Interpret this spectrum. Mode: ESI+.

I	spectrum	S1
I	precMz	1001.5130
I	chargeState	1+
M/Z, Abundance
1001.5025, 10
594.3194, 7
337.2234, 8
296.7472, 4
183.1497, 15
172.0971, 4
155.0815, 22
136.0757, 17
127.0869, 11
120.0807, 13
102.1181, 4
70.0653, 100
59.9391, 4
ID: Tentatively CCC(C)C(NC(=O)C1CCCN1C(=O)CNC(=O)C1CCCN1C(=O)C(Cc1ccccc1)NC(=O)C1CCCN1C(=O)C(N)Cc1ccc(O)cc1)C(=O)N1CCCC1C(=O)NC(CC(N)=O)C(=O)O or a related isomer (C50H68N10O12, [M+H]+). This scan alone may not settle the call. Estimated probability 0.51. It comes off at 4.5 min.
Peak formulas, by exact mass: 1001.5025 precursor; 183.1497 C10H19N2O+; 172.0971 C8H14NO3+; 155.0815 C7H11N2O2+; 136.0757 C8H10NO+; 127.0869 C6H11N2O+; 120.0807 C8H10N+; 70.0653 C4H8N+
Possible structures for C50H68N10O12 [M+H]+ (probability): CCC(C)C(NC(=O)C1CCCN1C(=O)CNC(=O)C1CCCN1C(=O)C(Cc1ccccc1)NC(=O)C1CCCN1C(=O)C(N)Cc1ccc(O)cc1)C(=O)N1CCCC1C(=O)NC(CC(N)=O)C(=O)O, p=33%; something else, p=67%

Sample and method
Organism or sample type: Homo sapiens
MS platform: Q Exactive
This injection: clinical group: cystic fibrosis
Data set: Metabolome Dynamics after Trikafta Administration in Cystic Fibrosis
